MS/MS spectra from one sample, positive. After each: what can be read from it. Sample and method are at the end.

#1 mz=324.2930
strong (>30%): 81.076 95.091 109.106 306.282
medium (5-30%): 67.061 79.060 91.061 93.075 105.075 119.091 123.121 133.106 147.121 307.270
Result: Tentative composition C20H38NO2+. A better scan would help confirm this. Some main peaks are unassigned, so the spectrum may be mixed. It comes off at 434 s.

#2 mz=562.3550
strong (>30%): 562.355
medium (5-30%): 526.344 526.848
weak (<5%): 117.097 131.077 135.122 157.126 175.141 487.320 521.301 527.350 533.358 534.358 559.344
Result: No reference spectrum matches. No formula scored well. Mass differences fit CO to 534.358, C2H5NO2 to 487.320. It comes off at 423 s.

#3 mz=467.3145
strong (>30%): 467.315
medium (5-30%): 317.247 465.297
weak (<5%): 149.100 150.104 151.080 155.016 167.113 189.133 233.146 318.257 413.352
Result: Tentative composition C28H44NaO4+. A better scan would help confirm this. It comes off at 435 s.

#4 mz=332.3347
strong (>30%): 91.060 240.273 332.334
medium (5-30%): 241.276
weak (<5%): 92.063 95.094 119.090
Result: Tentative composition C23H42N+. A better scan would help confirm this. Some main peaks are unassigned, so the spectrum may be mixed. It comes off at 420 s.

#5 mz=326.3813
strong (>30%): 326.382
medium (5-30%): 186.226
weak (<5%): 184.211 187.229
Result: Ion formula C22H48N+; adduct and structure open. A better scan would help confirm this. It comes off at 441 s.

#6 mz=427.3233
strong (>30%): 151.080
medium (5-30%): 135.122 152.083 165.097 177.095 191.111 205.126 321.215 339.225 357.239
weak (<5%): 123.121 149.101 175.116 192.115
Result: Tentative composition C28H43O3+. Some main peaks are unassigned, so the spectrum may be mixed. It comes off at 433 s.

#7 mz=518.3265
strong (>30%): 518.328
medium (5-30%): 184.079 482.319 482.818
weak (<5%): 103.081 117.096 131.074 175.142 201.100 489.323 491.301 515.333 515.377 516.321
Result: Tentative composition C26H49NO7P+. A better scan would help confirm this. It comes off at 423 s.

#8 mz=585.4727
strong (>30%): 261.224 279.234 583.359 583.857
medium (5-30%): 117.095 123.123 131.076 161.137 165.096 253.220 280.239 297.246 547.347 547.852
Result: Tentative composition C34H65O7+. A better scan would help confirm this. It comes off at 448 s.

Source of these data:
Organism: Mus musculus
Acquired on: impact
Treatment: uninfected control
Material: feces
Latitude and longitude as deposited: 32.84 N, 117.26 W
Time: day 14 post-infection
Health: healthy
Method: LC-MS C18 positive ESI, maXis Impact
Extract: 50% methanol
Infection phase: post
